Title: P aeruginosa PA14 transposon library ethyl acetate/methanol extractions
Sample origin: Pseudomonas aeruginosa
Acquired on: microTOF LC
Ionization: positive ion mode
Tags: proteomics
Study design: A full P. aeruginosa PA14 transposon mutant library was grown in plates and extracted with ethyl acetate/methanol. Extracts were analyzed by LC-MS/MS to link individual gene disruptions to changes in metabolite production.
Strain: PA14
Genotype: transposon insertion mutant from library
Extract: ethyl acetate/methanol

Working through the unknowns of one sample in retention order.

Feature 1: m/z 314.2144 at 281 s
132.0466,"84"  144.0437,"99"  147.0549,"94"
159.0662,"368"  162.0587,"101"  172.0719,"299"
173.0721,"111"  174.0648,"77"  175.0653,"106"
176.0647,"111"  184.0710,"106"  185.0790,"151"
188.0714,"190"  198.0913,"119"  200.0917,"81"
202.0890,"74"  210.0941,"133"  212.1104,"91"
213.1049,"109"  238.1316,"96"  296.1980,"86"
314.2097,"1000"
Ion formula probably C20H28NO2+.

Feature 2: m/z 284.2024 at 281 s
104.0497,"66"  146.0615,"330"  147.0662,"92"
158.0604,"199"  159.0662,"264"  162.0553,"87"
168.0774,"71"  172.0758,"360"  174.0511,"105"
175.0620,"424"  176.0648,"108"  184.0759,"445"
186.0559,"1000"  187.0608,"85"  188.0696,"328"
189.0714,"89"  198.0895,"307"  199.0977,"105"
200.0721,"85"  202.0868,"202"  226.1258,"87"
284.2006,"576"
Probably not a sample metabolite as such: calcium adduct ion, CaC13H30N3O+. (p = 0.91)

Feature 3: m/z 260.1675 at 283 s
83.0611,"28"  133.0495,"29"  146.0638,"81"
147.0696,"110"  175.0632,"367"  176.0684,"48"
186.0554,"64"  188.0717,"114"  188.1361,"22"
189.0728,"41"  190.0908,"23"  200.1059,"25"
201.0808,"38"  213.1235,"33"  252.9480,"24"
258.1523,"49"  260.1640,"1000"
Ion C16H22NO2+, likely [M+H]+ of C16H21NO2; structure open. (p = 0.76).
Candidates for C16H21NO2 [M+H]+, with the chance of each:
  2-heptyl-3-hydroxy-4(1H)-Quinolone, CCCCCCCc1nc2ccccc2c(O)c1O, p=0.25
  not listed, p=0.75
Assigned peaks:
  188.0717 C11H10NO2+ loss of C5H12
  200.1059 C13H14NO+ loss of C3H8O
  260.1640 C16H22NO2+ (precursor)

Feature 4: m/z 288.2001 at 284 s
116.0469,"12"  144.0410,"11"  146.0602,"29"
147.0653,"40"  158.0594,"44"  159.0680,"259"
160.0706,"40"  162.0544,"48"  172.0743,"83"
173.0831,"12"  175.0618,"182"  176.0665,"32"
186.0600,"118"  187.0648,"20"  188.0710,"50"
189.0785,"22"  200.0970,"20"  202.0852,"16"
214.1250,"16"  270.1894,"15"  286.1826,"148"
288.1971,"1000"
Ion formula probably C18H26NO2+. (p = 0.73).
Assigned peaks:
  146.0602 C9H8NO+
  158.0594 C10H8NO+
  162.0544 C9H8NO2+
  172.0743 C11H10NO+
  188.0710 C11H10NO2+
  202.0852 C12H12NO2+ loss of C6H14
  214.1250 C14H16NO+ loss of C4H10O
  288.1971 C18H26NO2+ (precursor)

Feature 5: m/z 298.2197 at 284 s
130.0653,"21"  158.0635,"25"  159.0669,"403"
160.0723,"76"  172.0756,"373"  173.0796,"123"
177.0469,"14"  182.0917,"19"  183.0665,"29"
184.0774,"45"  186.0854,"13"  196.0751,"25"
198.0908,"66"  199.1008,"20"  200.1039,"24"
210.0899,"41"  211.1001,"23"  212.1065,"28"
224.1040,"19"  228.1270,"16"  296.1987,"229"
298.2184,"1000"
[M+H]+ of C20H27NO; a weak lead is CCCCCCCCC=CCc1cc(=O)c2ccccc2[nH]1 or something close to it. (p = 0.50).
Candidates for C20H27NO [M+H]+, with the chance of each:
  CCCCCCCCC=CCc1cc(=O)c2ccccc2[nH]1, p=0.50
  2-[(E)-dec-1-enyl]-1-methylquinolin-4-one, CCCCCCCCC=Cc1cc(=O)c2ccccc2n1C, p=0.06
  2-octyl-1-prop-1-enylquinolin-4-one, CC=Cn1c(CCCCCCCC)cc(=O)c2ccccc21, p=0.04
  not listed, p=0.40
Assigned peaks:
  130.0653 C9H8N+
  172.0756 C11H10NO+
  184.0774 C12H10NO+
  198.0908 C13H12NO+
  212.1065 C14H14NO+ loss of C6H14
  298.2184 C20H28NO+ (precursor)

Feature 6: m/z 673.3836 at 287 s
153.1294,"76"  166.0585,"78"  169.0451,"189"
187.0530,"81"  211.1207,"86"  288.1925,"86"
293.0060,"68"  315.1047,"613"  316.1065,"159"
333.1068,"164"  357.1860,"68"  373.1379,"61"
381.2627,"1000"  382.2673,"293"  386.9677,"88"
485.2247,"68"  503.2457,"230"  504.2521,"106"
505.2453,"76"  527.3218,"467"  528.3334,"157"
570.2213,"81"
Ion formula probably C32H58NaO13+. This scan alone may not settle the call. (p = 0.69).
Candidates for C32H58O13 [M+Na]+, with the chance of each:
  Rha-Rha-C10-C10, CCCCCCCC(CC(=O)O)OC(=O)CC(CCCCCCC)OC1OC(C)C(O)C(O)C1OC1OC(C)C(O)C(O)C1O, p=0.25
  CCCCCCCC(CC(=O)O)OC(=O)CC(CCCCCCC)OC1OC(C)C(O)C(OC2OC(C)C(O)C(O)C2O)C1O, p=0.06
  CCCCCC(C)C(CC(=O)O)OC(=O)CC(OC1OC(C)C(O)C(O)C1OC1OC(C)C(O)C(O)C1O)C(C)CCCCC, p=0.06
  not listed, p=0.63
Assigned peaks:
  169.0451 C6H10NaO4+
  373.1379 C13H25O12+

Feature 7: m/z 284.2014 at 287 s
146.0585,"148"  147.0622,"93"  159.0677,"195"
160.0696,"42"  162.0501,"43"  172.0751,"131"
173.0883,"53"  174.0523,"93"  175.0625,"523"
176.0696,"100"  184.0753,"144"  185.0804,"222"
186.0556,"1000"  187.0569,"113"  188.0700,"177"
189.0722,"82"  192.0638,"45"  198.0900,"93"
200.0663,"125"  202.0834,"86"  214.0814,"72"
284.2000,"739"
Ion formula probably C19H26NO+. This scan alone may not settle the call. Some main peaks are unassigned, so the spectrum may be mixed.

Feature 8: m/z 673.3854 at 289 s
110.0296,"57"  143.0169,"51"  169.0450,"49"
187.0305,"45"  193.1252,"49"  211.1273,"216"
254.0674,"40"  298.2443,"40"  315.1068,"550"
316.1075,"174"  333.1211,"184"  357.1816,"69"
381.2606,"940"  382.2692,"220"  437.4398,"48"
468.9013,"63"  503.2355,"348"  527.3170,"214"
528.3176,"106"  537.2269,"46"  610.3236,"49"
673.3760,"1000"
[M+Na]+ of C32H58O13; a weak lead is Rha-Rha-C10-C10, CCCCCCCC(CC(=O)O)OC(=O)CC(CCCCCCC)OC1OC(C)C(O)C(O)C1OC1OC(C)C(O)C(O)C1O or something close to it. Class: Fatty Acyls. This scan alone may not settle the call. (p = 0.59).
Candidates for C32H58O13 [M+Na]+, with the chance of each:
  Rha-Rha-C10-C10, CCCCCCCC(CC(=O)O)OC(=O)CC(CCCCCCC)OC1OC(C)C(O)C(O)C1OC1OC(C)C(O)C(O)C1O, p=0.59
  CCCCCCCC(CC(=O)O)OC(=O)CC(CCCCCCC)OC1OC(C)C(O)C(OC2OC(C)C(O)C(O)C2O)C1O, p=0.05
  CCCCCCCC(CC(=O)O)OC(=O)CC(CCCCCCC)OC1(OC2OC(C)C(O)C(O)C2O)COC(C)C(O)C1O, p=0.05
  CCCCCC(C)C(CC(=O)O)OC(=O)CC(OC1OC(C)C(O)C(O)C1OC1OC(C)C(O)C(O)C1O)C(C)CCCCC, p=0.04
  not listed, p=0.27
Assigned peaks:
  143.0169 C2H7O7+
  527.3170 C26H48NaO9+
  673.3760 C32H58NaO13+ (precursor)

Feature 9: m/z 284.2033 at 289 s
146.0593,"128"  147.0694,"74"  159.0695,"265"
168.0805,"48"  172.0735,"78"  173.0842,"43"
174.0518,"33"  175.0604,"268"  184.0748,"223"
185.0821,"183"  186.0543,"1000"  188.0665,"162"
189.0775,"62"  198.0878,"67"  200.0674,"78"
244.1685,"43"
Ion formula probably C19H26NO+. This scan alone may not settle the call. Some main peaks are unassigned, so the spectrum may be mixed.

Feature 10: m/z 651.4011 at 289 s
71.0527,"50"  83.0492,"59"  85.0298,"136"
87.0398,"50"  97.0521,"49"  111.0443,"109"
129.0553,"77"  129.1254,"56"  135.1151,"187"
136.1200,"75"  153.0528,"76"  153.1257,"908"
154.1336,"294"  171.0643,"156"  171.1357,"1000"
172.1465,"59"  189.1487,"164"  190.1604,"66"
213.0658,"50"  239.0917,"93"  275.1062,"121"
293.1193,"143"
Ion C32H59O13+, likely [M+H]+ of C32H58O13; structure open. (p = 0.95).
Candidates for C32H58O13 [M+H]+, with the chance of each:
  Rha-Rha-C10-C10, CCCCCCCC(CC(=O)O)OC(=O)CC(CCCCCCC)OC1OC(C)C(O)C(O)C1OC1OC(C)C(O)C(O)C1O, p=0.50
  CCCCCCCC(CC(=O)O)OC(=O)CC(CCCCCCC)OC1OC(C)C(O)C(OC2OC(C)C(O)C(O)C2O)C1O, p=0.08
  not listed, p=0.42
Assigned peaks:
  83.0492 C5H7O+
  85.0298 C4H5O2+
  111.0443 C6H7O2+
  129.0553 C6H9O3+
  135.1151 C10H15+
  153.0528 C8H9O3+
  153.1257 C10H17O+
  171.0643 C8H11O4+
  189.1487 C10H21O3+
  239.0917 C12H15O5+
  275.1062 C19H15O2+
  293.1193 C19H17O3+

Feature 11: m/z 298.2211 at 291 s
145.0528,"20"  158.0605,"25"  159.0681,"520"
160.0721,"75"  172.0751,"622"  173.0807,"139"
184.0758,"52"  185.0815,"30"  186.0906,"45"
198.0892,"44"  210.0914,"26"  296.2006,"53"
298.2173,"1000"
[M+H]+ of C20H27NO; a weak lead is CCCCCCCCC=CCc1cc(=O)c2ccccc2[nH]1 or something close to it. Class: Quinolines and derivatives. (p = 0.52).
Candidates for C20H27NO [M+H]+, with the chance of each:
  CCCCCCCCC=CCc1cc(=O)c2ccccc2[nH]1, p=0.52
  2-[(E)-dec-1-enyl]-1-methylquinolin-4-one, CCCCCCCCC=Cc1cc(=O)c2ccccc2n1C, p=0.06
  2-octyl-1-prop-1-enylquinolin-4-one, CC=Cn1c(CCCCCCCC)cc(=O)c2ccccc21, p=0.04
  not listed, p=0.38
Assigned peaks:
  158.0605 C10H8NO+
  172.0751 C11H10NO+
  184.0758 C12H10NO+
  186.0906 C12H12NO+
  198.0892 C13H12NO+
  298.2173 C20H28NO+ (precursor)

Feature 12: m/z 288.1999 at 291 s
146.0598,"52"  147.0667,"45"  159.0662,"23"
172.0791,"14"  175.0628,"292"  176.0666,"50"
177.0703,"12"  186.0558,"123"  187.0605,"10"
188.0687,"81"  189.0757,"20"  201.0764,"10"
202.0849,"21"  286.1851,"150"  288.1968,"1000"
Probably not a sample metabolite as such: calcium adduct ion, CaC17H30N+. (p = 0.56)

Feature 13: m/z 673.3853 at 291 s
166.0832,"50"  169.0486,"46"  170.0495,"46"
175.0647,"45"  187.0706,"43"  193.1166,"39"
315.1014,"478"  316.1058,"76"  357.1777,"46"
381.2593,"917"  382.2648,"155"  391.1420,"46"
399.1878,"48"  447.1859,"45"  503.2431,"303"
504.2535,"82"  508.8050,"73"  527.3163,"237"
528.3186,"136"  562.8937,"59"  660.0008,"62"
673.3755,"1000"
[M+Na]+ of C32H58O13; a weak lead is Rha-Rha-C10-C10, CCCCCCCC(CC(=O)O)OC(=O)CC(CCCCCCC)OC1OC(C)C(O)C(O)C1OC1OC(C)C(O)C(O)C1O or something close to it. Class: Fatty Acyls. (p = 0.64).
Candidates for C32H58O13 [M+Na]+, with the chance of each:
  Rha-Rha-C10-C10, CCCCCCCC(CC(=O)O)OC(=O)CC(CCCCCCC)OC1OC(C)C(O)C(O)C1OC1OC(C)C(O)C(O)C1O, p=0.64
  CCCCCCCC(CC(=O)O)OC(=O)CC(CCCCCCC)OC1OC(C)C(O)C(OC2OC(C)C(O)C(O)C2O)C1O, p=0.06
  CCCCCCCC(CC(=O)O)OC(=O)CC(CCCCCCC)OC1(OC2OC(C)C(O)C(O)C2O)COC(C)C(O)C1O, p=0.05
  CCCCCC(C)C(CC(=O)O)OC(=O)CC(OC1OC(C)C(O)C(O)C1OC1OC(C)C(O)C(O)C1O)C(C)CCCCC, p=0.04
  not listed, p=0.21
Assigned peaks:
  357.1777 C14H29O10+
  391.1420 C13H27O13+
  399.1878 C16H31O11+
  527.3163 C26H48NaO9+
  673.3755 C32H58NaO13+ (precursor)

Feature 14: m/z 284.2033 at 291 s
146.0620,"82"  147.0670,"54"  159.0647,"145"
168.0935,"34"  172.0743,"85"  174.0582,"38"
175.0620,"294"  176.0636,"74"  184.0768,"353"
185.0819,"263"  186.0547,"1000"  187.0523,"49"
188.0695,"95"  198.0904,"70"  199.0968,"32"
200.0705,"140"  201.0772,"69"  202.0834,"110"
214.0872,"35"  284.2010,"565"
Probably not a sample metabolite as such: calcium adduct ion, CaC13H30N3O+. (p = 0.91)

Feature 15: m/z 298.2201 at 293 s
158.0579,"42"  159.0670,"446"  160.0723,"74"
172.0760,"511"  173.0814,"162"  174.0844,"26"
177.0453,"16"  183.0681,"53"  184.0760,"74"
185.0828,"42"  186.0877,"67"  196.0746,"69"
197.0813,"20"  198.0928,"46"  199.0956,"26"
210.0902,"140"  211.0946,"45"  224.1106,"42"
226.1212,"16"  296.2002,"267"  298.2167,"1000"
[M+H]+ of C20H27NO; a weak lead is CCCCCCCCC=CCc1cc(=O)c2ccccc2[nH]1 or something close to it. Class: Quinolines and derivatives. (p = 0.50).
Candidates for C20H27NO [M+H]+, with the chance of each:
  CCCCCCCCC=CCc1cc(=O)c2ccccc2[nH]1, p=0.50
  2-[(E)-dec-1-enyl]-1-methylquinolin-4-one, CCCCCCCCC=Cc1cc(=O)c2ccccc2n1C, p=0.06
  2-octyl-1-prop-1-enylquinolin-4-one, CC=Cn1c(CCCCCCCC)cc(=O)c2ccccc21, p=0.04
  not listed, p=0.40
Assigned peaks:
  172.0760 C11H10NO+
  184.0760 C12H10NO+
  198.0928 C13H12NO+
  298.2167 C20H28NO+ (precursor)

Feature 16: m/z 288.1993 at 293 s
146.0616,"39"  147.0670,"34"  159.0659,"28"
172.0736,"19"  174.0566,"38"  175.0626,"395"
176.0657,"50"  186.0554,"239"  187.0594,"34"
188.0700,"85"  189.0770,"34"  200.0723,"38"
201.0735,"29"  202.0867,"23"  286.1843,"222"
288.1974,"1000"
Composition C18H26NO2+; not identified further.

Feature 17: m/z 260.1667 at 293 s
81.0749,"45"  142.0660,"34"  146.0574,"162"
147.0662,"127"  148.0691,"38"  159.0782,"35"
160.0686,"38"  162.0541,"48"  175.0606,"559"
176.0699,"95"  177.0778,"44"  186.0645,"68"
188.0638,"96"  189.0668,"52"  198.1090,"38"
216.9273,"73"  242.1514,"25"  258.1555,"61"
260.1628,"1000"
Tentatively 2-heptyl-3-hydroxy-4(1H)-Quinolone, CCCCCCCc1nc2ccccc2c(O)c1O (C16H21NO2, [M+H]+). (p = 0.65).
Candidates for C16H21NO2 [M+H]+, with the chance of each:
  2-heptyl-3-hydroxy-4(1H)-Quinolone, CCCCCCCc1nc2ccccc2c(O)c1O, p=0.65
  not listed, p=0.35
Assigned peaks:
  142.0660 C10H8N+
  162.0541 C9H8NO2+ loss of C7H14
  176.0699 C10H10NO2+ loss of C6H12
  242.1514 C16H20NO+ loss of H2O

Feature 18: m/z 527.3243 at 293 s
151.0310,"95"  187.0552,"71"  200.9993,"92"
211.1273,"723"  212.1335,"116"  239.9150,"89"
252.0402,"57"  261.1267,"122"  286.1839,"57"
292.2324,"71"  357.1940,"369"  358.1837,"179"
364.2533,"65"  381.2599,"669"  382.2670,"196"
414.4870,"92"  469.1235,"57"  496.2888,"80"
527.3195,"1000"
Composition C26H48NaO9+; not identified further. (p = 1.00).
Assigned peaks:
  200.9993 C5H6NaO7+
  357.1940 C18H29O7+
  381.2599 C20H38NaO5+
  527.3195 C26H48NaO9+ (precursor)

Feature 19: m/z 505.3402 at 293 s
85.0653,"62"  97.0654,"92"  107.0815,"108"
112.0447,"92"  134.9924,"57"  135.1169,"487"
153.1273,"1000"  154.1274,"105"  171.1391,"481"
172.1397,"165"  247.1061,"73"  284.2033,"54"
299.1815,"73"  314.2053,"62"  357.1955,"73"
[M+H]+ of C26H48O9; probably Rha-C10-C10, CCCCCCCC(CC(=O)O)OC(=O)CC(CCCCCCC)OC1OC(C)C(O)C(O)C1O or a near isomer. (p = 0.76).
Candidates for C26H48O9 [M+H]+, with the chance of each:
  Rha-C10-C10, CCCCCCCC(CC(=O)O)OC(=O)CC(CCCCCCC)OC1OC(C)C(O)C(O)C1O, p=0.76
  not listed, p=0.24
Assigned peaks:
  85.0653 C5H9O+
  97.0654 C6H9O+
  134.9924 C3H3O6+
  135.1169 C10H15+
  153.1273 C10H17O+
  171.1391 C10H19O2+

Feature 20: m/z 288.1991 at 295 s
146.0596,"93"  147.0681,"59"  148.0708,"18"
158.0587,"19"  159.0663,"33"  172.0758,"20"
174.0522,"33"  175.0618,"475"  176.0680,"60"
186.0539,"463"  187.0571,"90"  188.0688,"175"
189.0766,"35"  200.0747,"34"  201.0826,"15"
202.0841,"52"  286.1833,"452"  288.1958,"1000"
Probably not a sample metabolite as such: calcium adduct ion, CaC17H30N+. (p = 0.56)

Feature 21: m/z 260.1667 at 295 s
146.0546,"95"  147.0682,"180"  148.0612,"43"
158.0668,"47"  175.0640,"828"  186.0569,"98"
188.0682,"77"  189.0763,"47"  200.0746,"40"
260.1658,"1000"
Ion C16H22NO2+, likely [M+H]+ of C16H21NO2; structure open. (p = 0.78).
Candidates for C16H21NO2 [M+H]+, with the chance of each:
  2-heptyl-3-hydroxy-4(1H)-Quinolone, CCCCCCCc1nc2ccccc2c(O)c1O, p=0.38
  not listed, p=0.62

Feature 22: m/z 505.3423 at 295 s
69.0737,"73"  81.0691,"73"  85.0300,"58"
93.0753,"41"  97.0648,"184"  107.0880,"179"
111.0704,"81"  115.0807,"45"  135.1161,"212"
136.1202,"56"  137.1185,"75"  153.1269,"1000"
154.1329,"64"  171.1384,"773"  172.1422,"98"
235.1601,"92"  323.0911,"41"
[M+H]+ of C26H48O9; probably Rha-C10-C10, CCCCCCCC(CC(=O)O)OC(=O)CC(CCCCCCC)OC1OC(C)C(O)C(O)C1O or a near isomer. (p = 0.78).
Candidates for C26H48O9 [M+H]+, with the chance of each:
  Rha-C10-C10, CCCCCCCC(CC(=O)O)OC(=O)CC(CCCCCCC)OC1OC(C)C(O)C(O)C1O, p=0.78
  not listed, p=0.22
Assigned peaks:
  81.0691 C6H9+
  85.0300 C4H5O2+
  97.0648 C6H9O+
  135.1161 C10H15+
  153.1269 C10H17O+
  171.1384 C10H19O2+
